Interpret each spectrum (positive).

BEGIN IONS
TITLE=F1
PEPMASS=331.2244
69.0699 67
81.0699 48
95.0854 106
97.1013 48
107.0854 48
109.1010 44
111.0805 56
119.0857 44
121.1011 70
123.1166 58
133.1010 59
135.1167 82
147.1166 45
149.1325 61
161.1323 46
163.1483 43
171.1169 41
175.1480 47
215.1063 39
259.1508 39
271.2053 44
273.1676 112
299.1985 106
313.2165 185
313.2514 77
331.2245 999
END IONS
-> C19H32NaO3+; most likely C19H32O3 as [M+Na]+. No structure assigned. Observed at 20.1 min.
Annotated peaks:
- 331.2245: C19H32NaO3+ (precursor)
- 299.1985: C18H28NaO2+ (CH4O lost)
- 271.2053: C19H27O+ (H5NaO2 lost)
- 175.1480: C13H19+
- 171.1169: C13H15+
- 163.1483: C12H19+
- 161.1323: C12H17+
- 149.1325: C11H17+
- 147.1166: C11H15+
- 135.1167: C10H15+
- 133.1010: C10H13+
- 123.1166: C9H15+
- 121.1011: C9H13+
- 119.0857: C9H11+
- 111.0805: C7H11O+
- 109.1010: C8H13+
- 107.0854: C8H11+
- 97.1013: C7H13+
- 95.0854: C7H11+
- 81.0699: C6H9+
- 69.0699: C5H9+

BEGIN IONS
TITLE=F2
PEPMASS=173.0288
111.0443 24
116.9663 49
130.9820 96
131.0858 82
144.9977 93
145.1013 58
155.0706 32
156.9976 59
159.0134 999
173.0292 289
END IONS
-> No formula scored well. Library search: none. Observed at 20.1 min.

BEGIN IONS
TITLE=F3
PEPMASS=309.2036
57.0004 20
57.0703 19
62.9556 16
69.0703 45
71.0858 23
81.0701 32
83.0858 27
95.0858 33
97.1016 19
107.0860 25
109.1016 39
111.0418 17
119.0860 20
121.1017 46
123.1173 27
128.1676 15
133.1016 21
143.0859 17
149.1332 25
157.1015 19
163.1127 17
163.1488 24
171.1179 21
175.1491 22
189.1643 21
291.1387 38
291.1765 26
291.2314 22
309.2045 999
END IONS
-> Ion formula probably C16H30NaO4+. The call may need more than this one scan. Observed at 20.2 min.
Annotated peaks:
- 309.2045: C16H30NaO4+ (precursor)
- 189.1643: C14H21+
- 175.1491: C13H19+
- 171.1179: C13H15+
- 163.1488: C12H19+
- 163.1127: C11H15O+
- 157.1015: C12H13+
- 149.1332: C11H17+
- 143.0859: C11H11+
- 133.1016: C10H13+
- 123.1173: C9H15+
- 121.1017: C9H13+
- 119.0860: C9H11+
- 111.0418: C4H8NaO2+
- 109.1016: C8H13+
- 107.0860: C8H11+
- 97.1016: C7H13+
- 95.0858: C7H11+
- 83.0858: C6H11+
- 81.0701: C6H9+
- 71.0858: C5H11+
- 69.0703: C5H9+
- 57.0703: C4H9+

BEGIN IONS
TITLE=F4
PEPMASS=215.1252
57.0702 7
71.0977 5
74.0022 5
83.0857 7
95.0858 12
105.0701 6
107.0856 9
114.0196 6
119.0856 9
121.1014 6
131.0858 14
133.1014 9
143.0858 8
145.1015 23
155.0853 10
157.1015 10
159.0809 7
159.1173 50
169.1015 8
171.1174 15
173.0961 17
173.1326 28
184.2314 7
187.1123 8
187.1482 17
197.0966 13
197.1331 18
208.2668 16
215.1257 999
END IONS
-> Low-mass fragments fit 57.0702 C4H9+. No formula scored well. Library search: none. Observed at 20.2 min.

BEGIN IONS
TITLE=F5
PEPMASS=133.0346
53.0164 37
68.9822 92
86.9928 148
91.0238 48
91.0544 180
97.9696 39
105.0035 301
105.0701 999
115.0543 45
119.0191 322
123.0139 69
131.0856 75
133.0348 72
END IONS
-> Probably not a sample metabolite as such: magnesium adduct ion, MgC3H9O4+. Observed at 20.2 min.

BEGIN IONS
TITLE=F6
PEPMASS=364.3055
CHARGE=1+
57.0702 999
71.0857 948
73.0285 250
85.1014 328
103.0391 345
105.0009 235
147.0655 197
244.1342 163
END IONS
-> Ion formula probably C19H42NO5+. Observed at 20.3 min.
Ranked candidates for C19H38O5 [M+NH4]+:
- 48% 2-[2-(2-tridecoxyethoxy)ethoxy]acetic acid, CCCCCCCCCCCCCOCCOCCOCC(=O)O
- 52% something else
Annotated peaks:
- 147.0655: C6H11O4+
- 103.0391: C4H7O3+
- 85.1014: C6H13+
- 73.0285: C3H5O2+
- 71.0857: C5H11+
- 57.0702: C4H9+

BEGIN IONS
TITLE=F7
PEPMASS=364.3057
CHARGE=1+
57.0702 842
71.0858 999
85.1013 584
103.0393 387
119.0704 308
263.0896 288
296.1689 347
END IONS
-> C19H42NO5+; most likely C19H38O5 as [M+NH4]+. No structure assigned. Observed at 20.4 min.
Ranked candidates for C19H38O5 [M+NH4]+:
- 48% 2-[2-(2-tridecoxyethoxy)ethoxy]acetic acid, CCCCCCCCCCCCCOCCOCCOCC(=O)O
- 52% something else
Annotated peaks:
- 119.0704: C5H11O3+
- 103.0393: C4H7O3+
- 85.1013: C6H13+
- 71.0858: C5H11+
- 57.0702: C4H9+

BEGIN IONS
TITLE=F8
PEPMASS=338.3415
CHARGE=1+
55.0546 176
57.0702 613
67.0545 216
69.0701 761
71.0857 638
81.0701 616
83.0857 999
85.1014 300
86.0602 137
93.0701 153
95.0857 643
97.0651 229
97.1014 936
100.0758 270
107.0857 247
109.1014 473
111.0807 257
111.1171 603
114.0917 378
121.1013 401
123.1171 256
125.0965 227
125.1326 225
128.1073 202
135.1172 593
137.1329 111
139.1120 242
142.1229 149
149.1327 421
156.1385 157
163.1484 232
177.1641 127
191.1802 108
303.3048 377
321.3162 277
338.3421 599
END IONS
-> C22H44NO+; most likely C22H43NO as [M+H]+. No structure assigned. Class: Fatty Acyls. Observed at 20.4 min.
Annotated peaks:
- 338.3421: C22H44NO+ (precursor)
- 321.3162: C22H41O+ (NH3 lost)
- 303.3048: C22H39+ (H2O + NH3 lost)
- 177.1641: C13H21+
- 163.1484: C12H19+
- 156.1385: C9H18NO+
- 149.1327: C11H17+
- 142.1229: C8H16NO+
- 139.1120: C9H15O+
- 137.1329: C10H17+
- 135.1172: C10H15+
- 128.1073: C7H14NO+
- 125.1326: C9H17+
- 125.0965: C8H13O+
- 123.1171: C9H15+
- 121.1013: C9H13+
- 114.0917: C6H12NO+
- 111.1171: C8H15+
- 111.0807: C7H11O+
- 109.1014: C8H13+
- 107.0857: C8H11+
- 100.0758: C5H10NO+
- 97.1014: C7H13+
- 97.0651: C6H9O+
- 95.0857: C7H11+
- 93.0701: C7H9+
- 86.0602: C4H8NO+
- 85.1014: C6H13+
- 83.0857: C6H11+
- 81.0701: C6H9+
- 71.0857: C5H11+
- 69.0701: C5H9+
- 67.0545: C5H7+
- 57.0702: C4H9+
- 55.0546: C4H7+

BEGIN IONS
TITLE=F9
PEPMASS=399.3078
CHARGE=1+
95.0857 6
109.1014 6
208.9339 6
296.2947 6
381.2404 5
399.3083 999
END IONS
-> Ion formula C21H44NaO5+; adduct and structure open. This ion alone may not settle the call. Observed at 20.5 min.

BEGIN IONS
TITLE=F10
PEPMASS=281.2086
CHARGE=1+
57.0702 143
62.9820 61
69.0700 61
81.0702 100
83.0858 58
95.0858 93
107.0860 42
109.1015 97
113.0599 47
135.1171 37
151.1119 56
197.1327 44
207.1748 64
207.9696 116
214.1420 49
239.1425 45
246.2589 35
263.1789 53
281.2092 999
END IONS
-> Low-mass fragments fit 83.0858 C6H11+, 81.0702 C6H9+, 69.0700 C5H9+, 57.0702 C4H9+. No formula scored well. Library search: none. Observed at 20.6 min.

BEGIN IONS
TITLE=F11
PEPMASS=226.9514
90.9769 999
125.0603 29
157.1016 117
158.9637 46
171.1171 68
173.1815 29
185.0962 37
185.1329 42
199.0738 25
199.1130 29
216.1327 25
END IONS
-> Probably not a sample metabolite as such: salt cluster ion, C3HO4F3Na3+. Observed at 20.6 min.

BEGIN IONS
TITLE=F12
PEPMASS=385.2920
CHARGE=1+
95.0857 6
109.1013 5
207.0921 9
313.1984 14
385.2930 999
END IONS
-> Tentatively 3,6,9,12-Tetraoxatetracosan-1-ol, CCCCCCCCCCCCOCCOCCOCCOCCO or a related isomer (C20H42O5, [M+Na]+). This ion alone may not settle the call. Observed at 20.7 min.
Annotated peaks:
- 385.2930: C20H42NaO5+ (precursor)
- 313.1984: C15H30NaO5+ (C5H12 lost)
- 109.1013: C8H13+
- 95.0857: C7H11+

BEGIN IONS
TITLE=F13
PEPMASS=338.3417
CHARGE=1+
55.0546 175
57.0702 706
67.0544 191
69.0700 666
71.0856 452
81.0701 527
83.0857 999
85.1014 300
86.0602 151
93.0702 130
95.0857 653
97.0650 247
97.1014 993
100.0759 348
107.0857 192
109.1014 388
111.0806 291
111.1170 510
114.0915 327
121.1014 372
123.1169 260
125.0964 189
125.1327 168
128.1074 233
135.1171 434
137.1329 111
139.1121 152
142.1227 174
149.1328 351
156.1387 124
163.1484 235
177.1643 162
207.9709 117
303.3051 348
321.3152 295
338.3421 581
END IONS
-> C22H44NO+; most likely C22H43NO as [M+H]+. No structure assigned. Class: Fatty Acyls. Observed at 20.8 min.
Annotated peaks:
- 338.3421: C22H44NO+ (precursor)
- 321.3152: C22H41O+ (NH3 lost)
- 303.3051: C22H39+ (H2O + NH3 lost)
- 177.1643: C13H21+
- 163.1484: C12H19+
- 156.1387: C9H18NO+
- 149.1328: C11H17+
- 142.1227: C8H16NO+
- 139.1121: C9H15O+
- 137.1329: C10H17+
- 135.1171: C10H15+
- 128.1074: C7H14NO+
- 125.1327: C9H17+
- 125.0964: C8H13O+
- 123.1169: C9H15+
- 121.1014: C9H13+
- 114.0915: C6H12NO+
- 111.1170: C8H15+
- 111.0806: C7H11O+
- 109.1014: C8H13+
- 107.0857: C8H11+
- 100.0759: C5H10NO+
- 97.1014: C7H13+
- 97.0650: C6H9O+
- 95.0857: C7H11+
- 93.0702: C7H9+
- 86.0602: C4H8NO+
- 85.1014: C6H13+
- 83.0857: C6H11+
- 81.0701: C6H9+
- 71.0856: C5H11+
- 69.0700: C5H9+
- 67.0544: C5H7+
- 57.0702: C4H9+
- 55.0546: C4H7+

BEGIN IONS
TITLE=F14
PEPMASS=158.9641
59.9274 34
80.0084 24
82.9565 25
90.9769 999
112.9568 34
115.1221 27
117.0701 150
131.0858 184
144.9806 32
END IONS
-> Reads as inorganic or metal-containing ion. Observed at 21.0 min.

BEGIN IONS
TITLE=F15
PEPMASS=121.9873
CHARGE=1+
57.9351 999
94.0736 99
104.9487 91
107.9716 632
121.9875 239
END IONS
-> Reads as inorganic or metal-containing ion. Observed at 21.0 min.

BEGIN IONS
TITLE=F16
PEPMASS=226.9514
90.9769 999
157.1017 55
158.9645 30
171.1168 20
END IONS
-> Probably not a sample metabolite as such: salt cluster ion, C3HO4F3Na3+. Observed at 21.0 min.

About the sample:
Instrument: Q Exactive HF
Method: LC-HRMS Q Exactive HF, positive mode
Material: river surface water
Setting: river, Luxembourg monitoring
Extract: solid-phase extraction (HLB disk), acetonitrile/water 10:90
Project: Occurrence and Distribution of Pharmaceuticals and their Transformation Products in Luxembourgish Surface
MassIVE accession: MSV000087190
